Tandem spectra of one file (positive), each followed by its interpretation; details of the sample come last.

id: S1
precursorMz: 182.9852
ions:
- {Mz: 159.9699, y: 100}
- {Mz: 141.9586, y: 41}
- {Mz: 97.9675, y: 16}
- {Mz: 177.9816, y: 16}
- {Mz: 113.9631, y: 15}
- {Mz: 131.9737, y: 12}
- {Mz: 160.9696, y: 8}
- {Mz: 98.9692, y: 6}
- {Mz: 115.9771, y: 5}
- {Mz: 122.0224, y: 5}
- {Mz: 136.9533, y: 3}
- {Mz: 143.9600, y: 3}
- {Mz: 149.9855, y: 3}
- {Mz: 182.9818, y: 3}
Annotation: Reads as inorganic or metal-containing ion. Confidence 0.80. tR 0.9 min.

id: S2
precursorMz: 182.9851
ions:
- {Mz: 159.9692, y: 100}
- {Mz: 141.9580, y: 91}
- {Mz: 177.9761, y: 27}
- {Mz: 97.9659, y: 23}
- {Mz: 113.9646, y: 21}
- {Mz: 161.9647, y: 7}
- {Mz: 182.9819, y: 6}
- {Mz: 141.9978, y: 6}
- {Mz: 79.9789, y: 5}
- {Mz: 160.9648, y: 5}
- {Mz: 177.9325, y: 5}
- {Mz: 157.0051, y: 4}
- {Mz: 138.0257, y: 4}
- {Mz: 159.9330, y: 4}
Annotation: Reads as inorganic or metal-containing ion. Confidence 0.80. tR 0.9 min.

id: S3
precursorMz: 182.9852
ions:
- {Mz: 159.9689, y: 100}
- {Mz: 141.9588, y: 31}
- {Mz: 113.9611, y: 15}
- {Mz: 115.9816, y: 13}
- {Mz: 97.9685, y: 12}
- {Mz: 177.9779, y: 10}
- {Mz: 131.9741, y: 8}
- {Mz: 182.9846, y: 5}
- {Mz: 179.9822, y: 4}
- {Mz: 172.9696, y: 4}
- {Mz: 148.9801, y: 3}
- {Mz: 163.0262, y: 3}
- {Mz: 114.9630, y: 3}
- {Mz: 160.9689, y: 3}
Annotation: Reads as inorganic or metal-containing ion. Confidence 0.80. tR 1.1 min.

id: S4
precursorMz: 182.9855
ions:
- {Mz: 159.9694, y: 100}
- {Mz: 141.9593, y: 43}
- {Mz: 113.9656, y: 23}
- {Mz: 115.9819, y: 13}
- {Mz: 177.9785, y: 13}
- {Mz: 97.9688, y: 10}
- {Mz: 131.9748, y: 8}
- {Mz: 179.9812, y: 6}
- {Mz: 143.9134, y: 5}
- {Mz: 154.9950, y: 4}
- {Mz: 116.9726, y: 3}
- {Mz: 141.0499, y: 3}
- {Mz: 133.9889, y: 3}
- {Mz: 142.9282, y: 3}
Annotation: Reads as inorganic or metal-containing ion. Confidence 0.80. tR 1.1 min.

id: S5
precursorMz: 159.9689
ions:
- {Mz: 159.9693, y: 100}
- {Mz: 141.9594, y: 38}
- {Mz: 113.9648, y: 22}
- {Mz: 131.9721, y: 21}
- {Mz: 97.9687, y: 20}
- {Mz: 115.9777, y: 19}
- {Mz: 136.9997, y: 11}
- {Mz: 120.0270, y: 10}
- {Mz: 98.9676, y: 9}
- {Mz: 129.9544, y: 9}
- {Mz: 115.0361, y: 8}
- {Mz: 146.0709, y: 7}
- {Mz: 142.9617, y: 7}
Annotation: Reads as inorganic or metal-containing ion. Confidence 0.80. tR 1.1 min.

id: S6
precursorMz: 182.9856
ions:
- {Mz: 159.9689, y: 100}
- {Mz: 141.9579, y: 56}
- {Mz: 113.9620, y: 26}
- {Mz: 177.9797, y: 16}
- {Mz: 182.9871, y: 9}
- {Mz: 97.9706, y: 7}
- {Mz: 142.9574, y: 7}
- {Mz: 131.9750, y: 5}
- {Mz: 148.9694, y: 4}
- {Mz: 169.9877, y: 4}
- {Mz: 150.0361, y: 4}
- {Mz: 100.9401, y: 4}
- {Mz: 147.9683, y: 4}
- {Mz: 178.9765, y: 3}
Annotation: Reads as inorganic or metal-containing ion. Confidence 0.80. tR 1.1 min.

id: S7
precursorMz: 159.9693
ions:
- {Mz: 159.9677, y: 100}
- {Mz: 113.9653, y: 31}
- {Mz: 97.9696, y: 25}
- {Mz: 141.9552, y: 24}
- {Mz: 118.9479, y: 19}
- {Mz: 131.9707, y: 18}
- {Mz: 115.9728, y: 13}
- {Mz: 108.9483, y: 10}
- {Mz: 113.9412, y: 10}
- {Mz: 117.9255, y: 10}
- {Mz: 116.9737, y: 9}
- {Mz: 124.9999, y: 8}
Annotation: Reads as inorganic or metal-containing ion. Confidence 0.65. tR 1.1 min.

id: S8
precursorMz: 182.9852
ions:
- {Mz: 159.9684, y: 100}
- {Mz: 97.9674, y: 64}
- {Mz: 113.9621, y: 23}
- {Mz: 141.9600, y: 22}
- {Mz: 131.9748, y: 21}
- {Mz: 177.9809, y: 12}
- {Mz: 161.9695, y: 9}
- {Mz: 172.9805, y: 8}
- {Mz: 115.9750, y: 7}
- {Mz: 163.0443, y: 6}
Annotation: Reads as inorganic or metal-containing ion. Confidence 0.80. tR 1.1 min.

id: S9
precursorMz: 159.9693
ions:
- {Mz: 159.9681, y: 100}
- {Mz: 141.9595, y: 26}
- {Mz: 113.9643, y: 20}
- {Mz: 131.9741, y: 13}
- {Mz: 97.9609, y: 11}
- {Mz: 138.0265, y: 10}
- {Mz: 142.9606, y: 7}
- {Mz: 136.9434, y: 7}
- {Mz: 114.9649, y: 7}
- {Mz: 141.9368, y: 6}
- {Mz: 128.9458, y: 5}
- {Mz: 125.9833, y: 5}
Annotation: Reads as inorganic or metal-containing ion. Confidence 0.65. tR 1.1 min.

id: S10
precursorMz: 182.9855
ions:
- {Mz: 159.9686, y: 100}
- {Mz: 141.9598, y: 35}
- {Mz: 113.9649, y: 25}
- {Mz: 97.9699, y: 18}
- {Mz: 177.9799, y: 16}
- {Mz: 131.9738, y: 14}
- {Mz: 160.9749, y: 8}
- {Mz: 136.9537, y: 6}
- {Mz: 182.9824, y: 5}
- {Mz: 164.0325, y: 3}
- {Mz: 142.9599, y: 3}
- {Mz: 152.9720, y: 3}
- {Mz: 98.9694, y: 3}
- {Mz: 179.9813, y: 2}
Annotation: Reads as inorganic or metal-containing ion. Confidence 0.80. tR 1.1 min.

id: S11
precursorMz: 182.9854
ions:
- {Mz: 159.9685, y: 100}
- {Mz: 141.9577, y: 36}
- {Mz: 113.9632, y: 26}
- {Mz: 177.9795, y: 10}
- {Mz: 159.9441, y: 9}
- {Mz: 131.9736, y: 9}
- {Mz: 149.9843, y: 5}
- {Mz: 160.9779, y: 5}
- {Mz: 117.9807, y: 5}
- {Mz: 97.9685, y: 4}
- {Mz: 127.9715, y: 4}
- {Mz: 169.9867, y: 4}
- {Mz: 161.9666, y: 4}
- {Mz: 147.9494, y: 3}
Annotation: Reads as inorganic or metal-containing ion. Confidence 0.80. tR 1.2 min.

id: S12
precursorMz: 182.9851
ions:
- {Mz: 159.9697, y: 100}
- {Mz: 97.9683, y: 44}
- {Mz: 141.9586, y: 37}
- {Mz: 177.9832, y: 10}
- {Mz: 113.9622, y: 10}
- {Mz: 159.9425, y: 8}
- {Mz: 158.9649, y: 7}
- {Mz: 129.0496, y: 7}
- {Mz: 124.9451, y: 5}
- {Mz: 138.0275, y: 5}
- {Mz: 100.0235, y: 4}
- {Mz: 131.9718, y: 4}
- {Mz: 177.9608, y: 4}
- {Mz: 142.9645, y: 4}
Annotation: Reads as inorganic or metal-containing ion. Confidence 0.80. tR 1.2 min.

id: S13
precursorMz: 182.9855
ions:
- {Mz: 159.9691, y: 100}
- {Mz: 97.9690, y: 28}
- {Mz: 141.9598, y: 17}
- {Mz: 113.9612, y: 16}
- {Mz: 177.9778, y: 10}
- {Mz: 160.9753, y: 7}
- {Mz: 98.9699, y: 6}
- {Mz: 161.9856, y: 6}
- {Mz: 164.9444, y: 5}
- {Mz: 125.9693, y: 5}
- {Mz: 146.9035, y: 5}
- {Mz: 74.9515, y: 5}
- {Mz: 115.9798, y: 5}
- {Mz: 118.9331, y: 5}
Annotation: Reads as inorganic or metal-containing ion. Confidence 0.80. tR 1.2 min.

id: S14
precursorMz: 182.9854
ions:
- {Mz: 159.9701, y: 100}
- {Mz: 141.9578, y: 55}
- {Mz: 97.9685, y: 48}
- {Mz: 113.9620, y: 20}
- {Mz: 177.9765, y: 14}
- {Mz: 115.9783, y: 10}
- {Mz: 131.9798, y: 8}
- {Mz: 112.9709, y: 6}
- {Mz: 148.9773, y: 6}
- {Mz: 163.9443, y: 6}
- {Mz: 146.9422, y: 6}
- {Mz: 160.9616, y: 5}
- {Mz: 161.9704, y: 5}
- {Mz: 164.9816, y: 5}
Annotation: Reads as inorganic or metal-containing ion. Confidence 0.80. tR 1.2 min.

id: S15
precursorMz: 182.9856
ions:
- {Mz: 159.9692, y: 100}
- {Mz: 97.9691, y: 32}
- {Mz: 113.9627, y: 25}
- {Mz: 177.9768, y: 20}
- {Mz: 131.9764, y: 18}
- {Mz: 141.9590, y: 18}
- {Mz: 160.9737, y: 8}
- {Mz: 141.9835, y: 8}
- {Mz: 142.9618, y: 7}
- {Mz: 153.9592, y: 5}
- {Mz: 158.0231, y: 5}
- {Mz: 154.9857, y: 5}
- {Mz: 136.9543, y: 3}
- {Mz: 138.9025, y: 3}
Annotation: Reads as inorganic or metal-containing ion. Confidence 0.80. tR 1.3 min.

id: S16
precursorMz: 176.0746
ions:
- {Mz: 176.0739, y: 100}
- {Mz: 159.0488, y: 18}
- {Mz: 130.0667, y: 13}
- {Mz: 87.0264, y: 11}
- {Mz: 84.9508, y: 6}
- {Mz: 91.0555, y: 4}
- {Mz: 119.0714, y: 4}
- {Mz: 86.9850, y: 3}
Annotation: The ion is C7H14NO2S+. A better scan would help confirm this. tR 1.5 min.

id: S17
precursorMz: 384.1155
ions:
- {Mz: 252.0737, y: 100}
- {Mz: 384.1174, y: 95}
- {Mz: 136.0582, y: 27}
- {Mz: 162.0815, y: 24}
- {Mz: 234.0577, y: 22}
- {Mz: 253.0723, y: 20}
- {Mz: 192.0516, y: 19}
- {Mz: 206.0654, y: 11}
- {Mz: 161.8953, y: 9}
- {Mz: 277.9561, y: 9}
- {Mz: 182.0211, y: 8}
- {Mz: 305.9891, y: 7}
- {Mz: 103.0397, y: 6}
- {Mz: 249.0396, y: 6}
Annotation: Losses from the precursor: C5H8O4 to 252.0737. Low-mass fragments fit 103.0397 C4H7O3+. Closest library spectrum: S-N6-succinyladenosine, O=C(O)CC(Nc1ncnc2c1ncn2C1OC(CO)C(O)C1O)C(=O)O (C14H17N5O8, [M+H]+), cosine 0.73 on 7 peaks; too weak to name it. tR 1.5 min.

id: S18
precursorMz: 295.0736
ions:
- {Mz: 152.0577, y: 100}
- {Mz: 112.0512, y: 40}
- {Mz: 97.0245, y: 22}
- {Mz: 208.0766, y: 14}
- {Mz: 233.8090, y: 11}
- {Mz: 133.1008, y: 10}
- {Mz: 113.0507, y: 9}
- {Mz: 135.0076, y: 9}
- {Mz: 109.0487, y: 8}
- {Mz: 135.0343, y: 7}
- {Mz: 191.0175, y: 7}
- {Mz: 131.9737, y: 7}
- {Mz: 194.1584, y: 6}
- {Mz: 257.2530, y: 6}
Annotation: Low-mass fragments fit 133.1008 C10H13+, 109.0487 C3H9O4+. tR 1.5 min.

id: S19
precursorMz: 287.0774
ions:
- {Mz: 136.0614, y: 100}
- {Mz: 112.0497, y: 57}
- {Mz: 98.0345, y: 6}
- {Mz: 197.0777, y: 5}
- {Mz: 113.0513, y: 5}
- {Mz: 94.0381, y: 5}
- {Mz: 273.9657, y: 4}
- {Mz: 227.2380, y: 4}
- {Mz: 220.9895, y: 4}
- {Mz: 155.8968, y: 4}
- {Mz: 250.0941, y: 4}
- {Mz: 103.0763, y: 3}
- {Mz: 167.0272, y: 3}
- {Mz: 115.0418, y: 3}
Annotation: Low-mass fragments fit 112.0497 C4H6N3O+, 98.0345 C3H4N3O+. tR 1.5 min.

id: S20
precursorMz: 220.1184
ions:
- {Mz: 220.1190, y: 100, ion: "precursor"}
- {Mz: 90.0554, y: 36, ion: "C3H8NO2+"}
- {Mz: 202.1146, y: 21}
- {Mz: 124.0749, y: 16, ion: "C7H10NO+ (loss of C2H8O4)"}
- {Mz: 116.0350, y: 14, ion: "C4H6NO3+"}
- {Mz: 152.0709, y: 12, ion: "C8H10NO2+ (loss of CH8O3)"}
- {Mz: 166.0905, y: 11}
- {Mz: 186.0919, y: 9}
- {Mz: 183.0398, y: 9}
- {Mz: 184.0974, y: 8, ion: "C9H14NO3+ (loss of 2 H2O)"}
- {Mz: 157.1033, y: 7}
- {Mz: 218.0229, y: 7}
- {Mz: 103.0753, y: 6, ion: "C5H11O2+"}
- {Mz: 155.1297, y: 6}
Annotation: [M+H]+ of C9H17NO5; a weak lead is pantothenic acid, CC(C)(CO)C(O)C(=O)NCCC(=O)O or something close to it. Confidence 0.55. tR 1.5 min.
Ranked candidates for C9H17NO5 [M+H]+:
- pantothenic acid, CC(C)(CO)C(O)C(=O)NCCC(=O)O: 33%
- 3-[(2,4-dihydroxy-4-methylpentanoyl)amino]propanoic acid, CC(C)(O)CC(O)C(=O)NCCC(=O)O: 7%
- 3-[(2,5-dihydroxy-4-methylpentanoyl)amino]propanoic acid, CC(CO)CC(O)C(=O)NCCC(=O)O: 5%
- other: 55%

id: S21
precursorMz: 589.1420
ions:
- {Mz: 152.0569, y: 100, ion: "C5H6N5O+"}
- {Mz: 439.0706, y: 15, ion: "C10H16N8O10P+"}
- {Mz: 589.1395, y: 13, ion: "precursor"}
- {Mz: 438.1000, y: 11}
- {Mz: 135.0322, y: 9}
- {Mz: 97.0211, y: 6}
- {Mz: 98.0305, y: 6}
- {Mz: 530.0225, y: 6}
- {Mz: 448.0713, y: 5}
- {Mz: 531.9385, y: 5}
- {Mz: 356.8299, y: 5}
- {Mz: 439.8388, y: 4}
- {Mz: 528.3771, y: 4}
- {Mz: 113.0376, y: 4}
Annotation: Tentative composition C19H26N8O12P+. Confidence 0.64. tR 1.5 min.
Ranked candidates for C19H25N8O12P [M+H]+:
- Nc1ccn(C2OC(COP(=O)(O)OC3C(CO)OC(n4cnc5c(=O)[nH]c(N)nc54)C3O)C(O)C2O)c(=O)n1: 32%
- Nc1ccn(C2OC(CO)C(OP(=O)(O)OCC3OC(n4cnc5c(=O)[nH]c(N)nc54)C(O)C3O)C2O)c(=O)n1: 8%
- N=c1ccn(C2OC(CO)C(O)C2OP(=O)(O)OCC2OC(n3cnc4c(O)nc(=N)[nH]c43)C(O)C2O)c(O)n1: 6%
- Nc1ccn(C2OC(COP(=O)(O)OC3C(O)C(CO)OC3n3cnc4c(=O)[nH]c(N)nc43)C(O)C2O)c(=O)n1: 4%
- other: 50%

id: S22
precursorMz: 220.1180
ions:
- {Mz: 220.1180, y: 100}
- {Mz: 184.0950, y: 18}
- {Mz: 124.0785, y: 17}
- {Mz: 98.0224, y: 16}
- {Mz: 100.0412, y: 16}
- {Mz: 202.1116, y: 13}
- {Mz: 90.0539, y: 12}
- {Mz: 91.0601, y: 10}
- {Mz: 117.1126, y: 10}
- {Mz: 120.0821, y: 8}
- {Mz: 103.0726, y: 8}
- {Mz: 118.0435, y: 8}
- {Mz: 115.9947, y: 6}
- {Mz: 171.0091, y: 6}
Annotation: Likely formula C9H17NO5 ([M+H]+, ion C9H18NO5+). tR 1.5 min.

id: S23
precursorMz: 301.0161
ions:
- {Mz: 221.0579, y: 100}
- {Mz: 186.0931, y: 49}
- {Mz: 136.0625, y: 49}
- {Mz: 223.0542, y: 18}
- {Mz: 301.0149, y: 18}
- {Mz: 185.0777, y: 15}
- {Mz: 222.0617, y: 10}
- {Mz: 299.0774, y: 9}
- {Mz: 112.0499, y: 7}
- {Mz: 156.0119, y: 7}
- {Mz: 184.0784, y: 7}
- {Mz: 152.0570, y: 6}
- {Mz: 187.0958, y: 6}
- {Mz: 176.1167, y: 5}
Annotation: Losses from the precursor: SO3 to 221.0579. tR 1.5 min.

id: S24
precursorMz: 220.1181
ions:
- {Mz: 220.1179, y: 100, ion: "precursor"}
- {Mz: 202.1079, y: 11, ion: "C9H16NO4+ (loss of H2O)"}
- {Mz: 95.0495, y: 5, ion: "C6H7O+"}
- {Mz: 156.0864, y: 5}
- {Mz: 132.0932, y: 4}
- {Mz: 103.0712, y: 4}
- {Mz: 184.0977, y: 3}
- {Mz: 184.8644, y: 3}
- {Mz: 186.0885, y: 3}
- {Mz: 90.0546, y: 3, ion: "C3H8NO2+"}
- {Mz: 113.9500, y: 3}
Annotation: Likely formula C9H17NO5 ([M+H]+, ion C9H18NO5+). Confidence 0.88. tR 1.5 min.
Ranked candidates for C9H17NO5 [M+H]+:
- pantothenic acid, CC(C)(CO)C(O)C(=O)NCCC(=O)O: 49%
- Hyacinthacine c4, CC1C(O)C(O)C2C(O)C(O)C(CO)N12: 8%
- 2-[(2,4-dihydroxy-3,3-dimethylbutanoyl)amino]propanoic acid, CC(NC(=O)C(O)C(C)(C)CO)C(=O)O: 5%
- other: 38%

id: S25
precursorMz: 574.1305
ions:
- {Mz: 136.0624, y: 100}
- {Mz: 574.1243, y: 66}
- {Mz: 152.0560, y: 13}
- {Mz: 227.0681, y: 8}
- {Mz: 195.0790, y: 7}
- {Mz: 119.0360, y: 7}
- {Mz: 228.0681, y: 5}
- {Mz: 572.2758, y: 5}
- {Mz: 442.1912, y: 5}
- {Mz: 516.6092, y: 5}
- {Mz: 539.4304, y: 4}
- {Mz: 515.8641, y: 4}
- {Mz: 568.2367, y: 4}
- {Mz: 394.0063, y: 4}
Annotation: No confident match or formula. tR 1.5 min.

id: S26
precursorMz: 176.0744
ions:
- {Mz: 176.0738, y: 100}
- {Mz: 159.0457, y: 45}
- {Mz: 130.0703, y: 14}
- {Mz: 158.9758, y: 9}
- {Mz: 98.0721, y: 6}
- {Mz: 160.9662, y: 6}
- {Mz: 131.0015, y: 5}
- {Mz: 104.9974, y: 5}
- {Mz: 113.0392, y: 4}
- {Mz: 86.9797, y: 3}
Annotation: The ion is C7H14NO2S+. A better scan would help confirm this. tR 1.6 min.

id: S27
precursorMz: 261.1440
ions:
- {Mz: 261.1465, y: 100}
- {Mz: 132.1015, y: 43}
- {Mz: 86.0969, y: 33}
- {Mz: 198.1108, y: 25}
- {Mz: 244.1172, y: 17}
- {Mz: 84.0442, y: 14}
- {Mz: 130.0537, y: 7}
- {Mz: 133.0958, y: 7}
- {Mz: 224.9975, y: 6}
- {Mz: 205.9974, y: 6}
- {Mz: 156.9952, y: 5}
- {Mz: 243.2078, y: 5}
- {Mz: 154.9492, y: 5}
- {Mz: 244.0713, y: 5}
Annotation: Losses from the precursor: NH3 to 244.1172, C5H7NO3 to 132.1015. Low-mass fragments fit 86.0969 C5H12N+, 84.0442 C4H6NO+. tR 1.7 min.

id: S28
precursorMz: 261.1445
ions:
- {Mz: 261.1439, y: 100, ion: "precursor"}
- {Mz: 132.1026, y: 61, ion: "C6H14NO2+"}
- {Mz: 86.0966, y: 35, ion: "C5H12N+"}
- {Mz: 84.0445, y: 21, ion: "C4H6NO+"}
- {Mz: 130.0500, y: 17, ion: "C5H8NO3+"}
- {Mz: 244.1213, y: 12}
- {Mz: 133.1038, y: 6}
- {Mz: 253.0828, y: 6}
- {Mz: 142.0557, y: 6}
- {Mz: 198.1119, y: 5, ion: "C10H16NO3+ (loss of CH5NO2)"}
- {Mz: 243.1331, y: 5, ion: "C11H19N2O4+ (loss of H2O)"}
- {Mz: 98.0587, y: 5}
- {Mz: 228.1211, y: 5}
- {Mz: 165.0081, y: 4}
Annotation: [M+H]+ of C11H20N2O5; a weak lead is gamma-Glutamylleucine, CC(C)CC(NC(=O)CCC(N)C(=O)O)C(=O)O or something close to it. Likely class: Carboxylic acids and derivatives. A better scan would help confirm this. Confidence 0.54. tR 1.7 min.
Ranked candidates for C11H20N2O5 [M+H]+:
- gamma-Glutamylleucine, CC(C)CC(NC(=O)CCC(N)C(=O)O)C(=O)O: 39%
- gamma-Glu-Ile, CCC(C)C(NC(=O)CCC(N)C(=O)O)C(=O)O: 20%
- 2-[[(4S)-4-amino-4-carboxybutanoyl]amino]hexanoic acid, CCCCC(NC(=O)CCC(N)C(=O)O)C(=O)O: 5%
- other: 36%

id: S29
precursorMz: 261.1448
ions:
- {Mz: 261.1436, y: 100, ion: "precursor"}
- {Mz: 132.1028, y: 37, ion: "C6H14NO2+"}
- {Mz: 86.0963, y: 31, ion: "C5H12N+"}
- {Mz: 84.0434, y: 13, ion: "C4H6NO+"}
- {Mz: 130.0496, y: 11, ion: "C5H8NO3+"}
- {Mz: 198.1137, y: 10}
- {Mz: 244.1163, y: 9}
- {Mz: 133.1059, y: 5}
- {Mz: 199.1193, y: 4}
- {Mz: 170.1167, y: 3, ion: "C9H16NO2+ (loss of C2H5NO3)"}
- {Mz: 86.0574, y: 3}
- {Mz: 114.0472, y: 3}
- {Mz: 152.9567, y: 2}
- {Mz: 148.0572, y: 2}
Annotation: [M+H]+ of C11H20N2O5; a weak lead is gamma-Glutamylleucine, CC(C)CC(NC(=O)CCC(N)C(=O)O)C(=O)O or something close to it. A better scan would help confirm this. Confidence 0.54. tR 1.7 min.
Ranked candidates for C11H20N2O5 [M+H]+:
- gamma-Glutamylleucine, CC(C)CC(NC(=O)CCC(N)C(=O)O)C(=O)O: 39%
- gamma-Glu-Ile, CCC(C)C(NC(=O)CCC(N)C(=O)O)C(=O)O: 20%
- 2-[[(4S)-4-amino-4-carboxybutanoyl]amino]hexanoic acid, CCCCC(NC(=O)CCC(N)C(=O)O)C(=O)O: 5%
- other: 36%

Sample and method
Source: Mus musculus
Acquired on: maXis
Material: fetal intestine
Treatment: poly I:C, Streptococcus
Project: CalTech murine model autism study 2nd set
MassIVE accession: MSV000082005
